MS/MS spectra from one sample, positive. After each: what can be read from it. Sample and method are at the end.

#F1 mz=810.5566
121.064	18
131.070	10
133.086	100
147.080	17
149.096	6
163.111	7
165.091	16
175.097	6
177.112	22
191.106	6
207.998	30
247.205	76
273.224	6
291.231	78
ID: Tentatively CCCCCCCCCc1ccc(OCCOCCOCCOCCOCCOCCOCCOCCOCCOCCOCCOCCOCCO)cc1 or a related isomer (C41H76O14, [M+NH4]+). Class: Phenol ethers. Observed at 897 s.
Structure candidates for C41H76O14 [M+NH4]+, most likely first: CCCCCCCCCc1ccc(OCCOCCOCCOCCOCCOCCOCCOCCOCCOCCOCCOCCOCCO)cc1 (0.38); CCC(C)CCC(CC)c1ccc(OCCOCCOCCOCCOCCOCCOCCOCCOCCOCCOCCOCCOCCO)cc1 (0.06); CCCCCCC(C)(C)c1ccc(OCCOCCOCCOCCOCCOCCOCCOCCOCCOCCOCCOCCOCCO)cc1 (0.05); CCCCCC(C)(CC)c1ccc(OCCOCCOCCOCCOCCOCCOCCOCCOCCOCCOCCOCCOCCO)cc1 (0.04); other (0.47)
Peaks: 291.231 = C19H31O2+; 247.205 = C17H27O+; 191.106 = C12H15O2+; 177.112 = C8H17O4+; 175.097 = C8H15O4+; 165.091 = C10H13O2+; 163.111 = C11H15O+; 149.096 = C10H13O+; 147.080 = C10H11O+; 133.086 = C6H13O3+; 131.070 = C6H11O3+; 121.064 = C8H9O+

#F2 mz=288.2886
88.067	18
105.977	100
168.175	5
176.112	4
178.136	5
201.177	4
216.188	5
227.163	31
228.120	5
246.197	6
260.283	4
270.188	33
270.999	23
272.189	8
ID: Tentative composition C17H38NO2+. Some main peaks are unassigned, so the spectrum may be mixed. Observed at 902 s.

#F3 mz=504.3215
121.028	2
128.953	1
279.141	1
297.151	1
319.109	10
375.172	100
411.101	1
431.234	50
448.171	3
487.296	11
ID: Tentative composition C29H47NO4P+. Observed at 906 s.
Structure candidates for C29H43O4P [M+NH4]+, most likely first: CC(C)(C)c1cc2c(c(C(C)(C)C)c1)OP(=O)(O)Oc1c(cc(C(C)(C)C)cc1C(C)(C)C)C2 (0.47); other (0.53)
Peaks: 487.296 = C29H44O4P+ (NH3 lost); 431.234 = C25H36O4P+ (C4H11N lost); 375.172 = C21H28O4P+ (C8H19N lost); 319.109 = C17H20O4P+ (C12H27N lost)

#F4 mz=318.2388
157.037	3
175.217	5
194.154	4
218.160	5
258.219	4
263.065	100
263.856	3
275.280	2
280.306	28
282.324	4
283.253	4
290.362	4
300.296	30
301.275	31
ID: Composition C18H33NNaO2+; not identified further. Another ion of the same compound would help confirm this. Some main peaks are unassigned, so the spectrum may be mixed. Observed at 910 s.

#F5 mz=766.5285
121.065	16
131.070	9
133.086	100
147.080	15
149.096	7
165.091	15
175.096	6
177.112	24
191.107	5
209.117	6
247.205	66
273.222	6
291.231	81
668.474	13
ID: Tentatively CCCCCCCCCc1ccc(OCCOCCOCCOCCOCCOCCOCCOCCOCCOCCOCCOCCO)cc1 or a related isomer (C39H72O13, [M+NH4]+). Class: Phenol ethers. Observed at 910 s.
Structure candidates for C39H72O13 [M+NH4]+, most likely first: CCCCCCCCCc1ccc(OCCOCCOCCOCCOCCOCCOCCOCCOCCOCCOCCOCCO)cc1 (0.36); CCC(C)CCC(CC)c1ccc(OCCOCCOCCOCCOCCOCCOCCOCCOCCOCCOCCOCCO)cc1 (0.04); CCCCCCC(C)(C)c1ccc(OCCOCCOCCOCCOCCOCCOCCOCCOCCOCCOCCOCCO)cc1 (0.03); other (0.57)
Peaks: 668.474 = C37H66NO9+ (C2H10O4 lost); 291.231 = C19H31O2+; 273.222 = C19H29O+; 247.205 = C17H27O+; 209.117 = C12H17O3+; 191.107 = C12H15O2+; 177.112 = C8H17O4+; 175.096 = C8H15O4+; 165.091 = C10H13O2+; 149.096 = C10H13O+; 147.080 = C10H11O+; 133.086 = C6H13O3+; 131.070 = C6H11O3+; 121.065 = C8H9O+

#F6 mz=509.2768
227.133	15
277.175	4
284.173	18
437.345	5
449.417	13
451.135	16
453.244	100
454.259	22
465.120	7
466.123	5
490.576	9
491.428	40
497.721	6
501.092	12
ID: Composition C29H43NaO4P+; not identified further. Another ion of the same compound would help confirm this. Observed at 913 s.

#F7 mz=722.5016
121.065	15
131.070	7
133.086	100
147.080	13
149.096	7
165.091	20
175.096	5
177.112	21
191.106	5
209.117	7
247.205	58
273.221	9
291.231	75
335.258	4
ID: Tentatively CCCCCCCCCc1ccc(OCCOCCOCCOCCOCCOCCOCCOCCOCCOCCOCCO)cc1 or a related isomer (C37H68O12, [M+NH4]+). Class: Phenol ethers. Observed at 913 s.
Structure candidates for C37H68O12 [M+NH4]+, most likely first: CCCCCCCCCc1ccc(OCCOCCOCCOCCOCCOCCOCCOCCOCCOCCOCCO)cc1 (0.39); CCCCCCC(C)(C)c1ccc(OCCOCCOCCOCCOCCOCCOCCOCCOCCOCCOCCO)cc1 (0.05); CCC(C)CCC(CC)c1ccc(OCCOCCOCCOCCOCCOCCOCCOCCOCCOCCOCCO)cc1 (0.05); CCCCCC(C)(CC)c1ccc(OCCOCCOCCOCCOCCOCCOCCOCCOCCOCCOCCO)cc1 (0.04); other (0.47)
Peaks: 335.258 = C21H35O3+; 291.231 = C19H31O2+; 273.221 = C19H29O+; 247.205 = C17H27O+; 209.117 = C12H17O3+; 191.106 = C12H15O2+; 177.112 = C8H17O4+; 175.096 = C8H15O4+; 165.091 = C10H13O2+; 149.096 = C10H13O+; 147.080 = C10H11O+; 133.086 = C6H13O3+; 131.070 = C6H11O3+; 121.065 = C8H9O+

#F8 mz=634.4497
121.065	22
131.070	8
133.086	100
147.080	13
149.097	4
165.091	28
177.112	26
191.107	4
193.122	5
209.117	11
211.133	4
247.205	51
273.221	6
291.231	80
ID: Tentatively Nonoxynol-9, CCCCCCCCCc1ccc(OCCOCCOCCOCCOCCOCCOCCOCCOCCO)cc1 (C33H60O10, [M+NH4]+). Class: Phenol ethers. Observed at 916 s.
Structure candidates for C33H60O10 [M+NH4]+, most likely first: Nonoxynol-9, CCCCCCCCCc1ccc(OCCOCCOCCOCCOCCOCCOCCOCCOCCO)cc1 (0.52); CCC(C)CCC(CC)c1ccc(OCCOCCOCCOCCOCCOCCOCCOCCOCCO)cc1 (0.07); CCC(C)CC(C)(CC)c1ccc(OCCOCCOCCOCCOCCOCCOCCOCCOCCO)cc1 (0.06); CCCCCCC(C)(C)c1ccc(OCCOCCOCCOCCOCCOCCOCCOCCOCCO)cc1 (0.05); other (0.30)
Peaks: 291.231 = C19H31O2+; 273.221 = C19H29O+; 247.205 = C17H27O+; 211.133 = C12H19O3+; 209.117 = C12H17O3+; 193.122 = C12H17O2+; 191.107 = C12H15O2+; 177.112 = C8H17O4+; 165.091 = C10H13O2+; 149.097 = C10H13O+; 147.080 = C10H11O+; 133.086 = C6H13O3+; 131.070 = C6H11O3+; 121.065 = C8H9O+

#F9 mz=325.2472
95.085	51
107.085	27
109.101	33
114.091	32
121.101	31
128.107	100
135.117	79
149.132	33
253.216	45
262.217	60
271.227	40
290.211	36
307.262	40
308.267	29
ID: Tentative composition C18H33N2O3+. This scan alone may not settle the call. Observed at 923 s.
Peaks: 290.211 = C18H28NO2+ (H2O + NH3 lost); 271.227 = C16H31O3+ (C2H2N2 lost); 262.217 = C17H28NO+ (CH5NO2 lost); 253.216 = C16H29O2+ (C2H4N2O lost); 149.132 = C11H17+ (C7H16N2O3 lost); 135.117 = C10H15+ (C8H18N2O3 lost); 128.107 = C7H14NO+ (C11H19NO2 lost); 121.101 = C9H13+; 114.091 = C6H12NO+; 109.101 = C8H13+; 107.085 = C8H11+; 95.085 = C7H11+

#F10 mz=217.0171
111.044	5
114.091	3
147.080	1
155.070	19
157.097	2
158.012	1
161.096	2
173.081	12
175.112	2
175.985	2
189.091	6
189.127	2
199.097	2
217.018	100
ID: Small ions: 111.044 C6H7O2+. Observed at 927 s.

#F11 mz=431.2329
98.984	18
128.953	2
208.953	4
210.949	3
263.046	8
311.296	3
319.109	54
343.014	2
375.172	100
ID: Precursor loses C4H8 to 375.172. Candidate ion formulas, none certain: C25H36O4P+, score 0.33. Observed at 930 s.

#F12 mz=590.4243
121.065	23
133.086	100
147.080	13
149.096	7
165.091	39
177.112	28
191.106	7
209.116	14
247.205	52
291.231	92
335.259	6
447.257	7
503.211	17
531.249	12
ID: Tentatively CCCCCCCCCc1ccc(OCCOCCOCCOCCOCCOCCOCCOCCO)cc1 or a related isomer (C31H56O9, [M+NH4]+). Class: Phenol ethers. Observed at 936 s.
Structure candidates for C31H56O9 [M+NH4]+, most likely first: CCCCCCCCCc1ccc(OCCOCCOCCOCCOCCOCCOCCOCCO)cc1 (0.40); CCCCCCC(C)(C)c1ccc(OCCOCCOCCOCCOCCOCCOCCOCCO)cc1 (0.08); CCCCC(CCCC)c1ccc(OCCOCCOCCOCCOCCOCCOCCOCCO)cc1 (0.04); CCC(C)CCC(CC)c1ccc(OCCOCCOCCOCCOCCOCCOCCOCCO)cc1 (0.04); other (0.44)
Peaks: 447.257 = C22H39O9+ (C9H21N lost); 291.231 = C19H31O2+; 247.205 = C17H27O+; 209.116 = C12H17O3+; 191.106 = C12H15O2+; 165.091 = C10H13O2+; 149.096 = C10H13O+; 147.080 = C10H11O+; 121.065 = C8H9O+

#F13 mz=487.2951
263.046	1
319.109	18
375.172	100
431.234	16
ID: Tentatively CC(C)(C)c1cc2c(c(C(C)(C)C)c1)OP(=O)(O)Oc1c(cc(C(C)(C)C)cc1C(C)(C)C)C2 (C29H43O4P, [M+H]+). Class: Organic phosphoric acids and derivatives. Observed at 937 s.
Structure candidates for C29H43O4P [M+H]+, most likely first: CC(C)(C)c1cc2c(c(C(C)(C)C)c1)OP(=O)(O)Oc1c(cc(C(C)(C)C)cc1C(C)(C)C)C2 (0.54); CC(C)(C)c1ccc2c(C(C)(C)C)c1Cc1c(C(C)(C)C)ccc(c1C(C)(C)C)OP(=O)(O)O2 (0.04); COP1(=O)Oc2c(cc(C(C)(C)C)cc2C(C)(C)C)-c2cc(C(C)(C)C)cc(C(C)(C)C)c2O1 (0.04); CC(C)(C)c1cc2c(c(C(C)(C)C)c1)Cc1c(cc(C(C)(C)C)cc1C(C)(C)C)OP(=O)(O)O2 (0.04); other (0.34)
Peaks: 431.234 = C25H36O4P+ (C4H8 lost); 375.172 = C21H28O4P+ (C8H16 lost); 319.109 = C17H20O4P+ (C12H24 lost)

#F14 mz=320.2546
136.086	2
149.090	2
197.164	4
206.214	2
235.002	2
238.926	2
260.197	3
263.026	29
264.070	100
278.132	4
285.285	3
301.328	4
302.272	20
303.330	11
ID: Tentative composition C18H35NNaO2+. Another ion of the same compound would help confirm this. Observed at 941 s.

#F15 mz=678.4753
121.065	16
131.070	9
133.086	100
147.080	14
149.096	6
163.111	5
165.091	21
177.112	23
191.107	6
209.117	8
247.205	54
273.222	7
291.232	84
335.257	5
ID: Tentatively CCCCCCCCCc1ccc(OCCOCCOCCOCCOCCOCCOCCOCCOCCOCCO)cc1 or a related isomer (C35H64O11, [M+NH4]+). Class: Phenol ethers. Observed at 941 s.
Structure candidates for C35H64O11 [M+NH4]+, most likely first: CCCCCCCCCc1ccc(OCCOCCOCCOCCOCCOCCOCCOCCOCCOCCO)cc1 (0.34); CC(C)CC(C)CC(C)c1ccc(OCCOCCOCCOCCOCCOCCOCCOCCOCCOCCO)cc1 (0.06); CCC(C)CCC(CC)c1ccc(OCCOCCOCCOCCOCCOCCOCCOCCOCCOCCO)cc1 (0.06); CCCCCCC(C)(C)c1ccc(OCCOCCOCCOCCOCCOCCOCCOCCOCCOCCO)cc1 (0.04); CC(C)CCCCCCc1ccc(OCCOCCOCCOCCOCCOCCOCCOCCOCCOCCO)cc1 (0.03); other (0.47)
Peaks: 335.257 = C21H35O3+; 291.232 = C19H31O2+; 273.222 = C19H29O+; 247.205 = C17H27O+; 209.117 = C12H17O3+; 191.107 = C12H15O2+; 177.112 = C8H17O4+; 165.091 = C10H13O2+; 163.111 = C11H15O+; 149.096 = C10H13O+; 147.080 = C10H11O+; 133.086 = C6H13O3+; 131.070 = C6H11O3+; 121.065 = C8H9O+

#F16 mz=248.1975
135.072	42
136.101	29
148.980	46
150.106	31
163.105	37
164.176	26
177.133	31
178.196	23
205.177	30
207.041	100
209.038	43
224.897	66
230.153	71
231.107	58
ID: Tentative composition C14H27NNaO+. Another ion of the same compound would help confirm this. Some main peaks are unassigned, so the spectrum may be mixed. Observed at 943 s.

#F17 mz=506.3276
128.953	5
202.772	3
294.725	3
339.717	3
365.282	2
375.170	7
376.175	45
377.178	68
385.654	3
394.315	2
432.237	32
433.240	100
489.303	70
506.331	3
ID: Precursor loses NH3 to 489.303. Candidate ion formulas, none certain: C29H48NO4S+, score 0.53. Assuming C29H48NO4S+: fragments: 489.303 C29H45O4S+, 433.240 C25H37O4S+, 377.178 C21H29O4S+. Observed at 950 s.

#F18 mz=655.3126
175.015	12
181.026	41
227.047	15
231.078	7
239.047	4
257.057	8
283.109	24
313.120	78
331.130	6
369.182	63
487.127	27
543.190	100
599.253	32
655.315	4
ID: Precursor loses C4H8 to 599.253. Candidate ion formulas, none certain: C33H53O9P2+, score 0.28; C40H44N2NaO5+, score 0.22. Observed at 951 s.

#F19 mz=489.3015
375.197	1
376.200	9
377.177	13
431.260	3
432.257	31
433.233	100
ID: Tentative composition C29H44O4P+. What was isolated is the M+2 isotope of that ion. Observed at 957 s.

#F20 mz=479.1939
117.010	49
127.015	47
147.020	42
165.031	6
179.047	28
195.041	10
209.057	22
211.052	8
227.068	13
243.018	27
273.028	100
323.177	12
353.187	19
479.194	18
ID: Likely formula C21H36O8P2 ([M+H]+, ion C21H37O8P2+). Observed at 958 s.
Structure candidates for C21H36O8P2 [M+H]+, most likely first: COP(=O)(OC)OCC1(CO)COP(Oc2ccc(C(C)(C)C)cc2C(C)(C)C)OC1 (in silico) (0.13); other (0.87)
Peaks: 479.194 = C21H37O8P2+ (precursor); 353.187 = C19H30O4P+ (C2H7O4P lost); 323.177 = C18H28O3P+ (C3H9O5P lost); 273.028 = C7H15O7P2+; 243.018 = C6H13O6P2+; 211.052 = C10H12O3P+; 209.057 = C7H14O5P+; 195.041 = C6H12O5P+; 179.047 = C6H12O4P+; 165.031 = C5H10O4P+; 147.020 = C5H8O3P+; 127.015 = C2H8O4P+

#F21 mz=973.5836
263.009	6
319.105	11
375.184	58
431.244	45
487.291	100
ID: Tentative composition C58H87O8P2+. This scan alone may not settle the call. Observed at 964 s.

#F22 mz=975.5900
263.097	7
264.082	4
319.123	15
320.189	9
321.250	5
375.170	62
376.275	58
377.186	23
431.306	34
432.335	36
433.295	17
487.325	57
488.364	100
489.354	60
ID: Tentative composition C58H87O8P2+. What was isolated is the M+2 isotope of that ion. Observed at 969 s.

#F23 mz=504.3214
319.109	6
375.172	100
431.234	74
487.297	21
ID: Tentative composition C29H47NO4P+. Observed at 970 s.
Structure candidates for C29H43O4P [M+NH4]+, most likely first: CC(C)(C)c1cc2c(c(C(C)(C)C)c1)OP(=O)(O)Oc1c(cc(C(C)(C)C)cc1C(C)(C)C)C2 (0.47); other (0.53)
Peaks: 487.297 = C29H44O4P+ (NH3 lost); 431.234 = C25H36O4P+ (C4H11N lost); 375.172 = C21H28O4P+ (C8H19N lost); 319.109 = C17H20O4P+ (C12H27N lost)

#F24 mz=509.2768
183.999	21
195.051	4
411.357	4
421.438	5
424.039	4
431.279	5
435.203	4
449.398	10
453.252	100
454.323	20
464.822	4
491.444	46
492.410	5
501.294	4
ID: Likely formula C29H43O4P ([M+Na]+, ion C29H43NaO4P+). Class: Organic phosphoric acids and derivatives. Another ion of the same compound would help confirm this. Observed at 979 s.
Peaks: 453.252 = C26H39NaO3P+ (C3H4O lost)

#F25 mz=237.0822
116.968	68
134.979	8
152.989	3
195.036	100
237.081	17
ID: Likely calcium adduct ion: CaC8H21O3S+. Observed at 985 s.

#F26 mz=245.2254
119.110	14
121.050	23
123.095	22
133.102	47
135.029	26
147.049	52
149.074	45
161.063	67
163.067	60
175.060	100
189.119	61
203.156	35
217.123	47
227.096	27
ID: Composition C18H29+; not identified further. This scan alone may not settle the call. Some main peaks are unassigned, so the spectrum may be mixed. Observed at 988 s.

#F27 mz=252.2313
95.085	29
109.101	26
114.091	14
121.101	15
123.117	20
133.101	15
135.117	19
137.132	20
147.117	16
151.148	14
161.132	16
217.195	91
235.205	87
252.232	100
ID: Likely formula C16H29NO ([M+H]+, ion C16H30NO+). Class: Fatty Acyls. Observed at 989 s.
Peaks: 252.232 = C16H30NO+ (precursor); 235.205 = C16H27O+ (NH3 lost); 217.195 = C16H25+ (H2O + NH3 lost); 151.148 = C11H19+ (C5H11NO lost); 137.132 = C10H17+ (C6H13NO lost); 135.117 = C10H15+ (C6H15NO lost); 133.101 = C10H13+ (C6H17NO lost); 123.117 = C9H15+ (C7H15NO lost); 121.101 = C9H13+ (C7H17NO lost); 114.091 = C6H12NO+ (C10H18 lost); 109.101 = C8H13+ (C8H17NO lost); 95.085 = C7H11+ (C9H19NO lost)

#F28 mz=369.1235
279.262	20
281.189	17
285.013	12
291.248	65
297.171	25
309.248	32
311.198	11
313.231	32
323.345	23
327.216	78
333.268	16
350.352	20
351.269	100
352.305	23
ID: Tentative composition C21H22O4P+. This scan alone may not settle the call. Observed at 992 s.

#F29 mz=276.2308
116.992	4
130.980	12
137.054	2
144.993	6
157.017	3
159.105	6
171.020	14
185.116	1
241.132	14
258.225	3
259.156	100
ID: Composition C18H30NO+; not identified further. This scan alone may not settle the call. Some main peaks are unassigned, so the spectrum may be mixed. Observed at 994 s.

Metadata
Organism: Homo sapiens
MS platform: LTQ Orbitrap Velos
Run details: treatment: icMERS-CoV infection; time: 7 hours; material: Calu-3 2B4 cells; method: lipidomics, positive mode
Project: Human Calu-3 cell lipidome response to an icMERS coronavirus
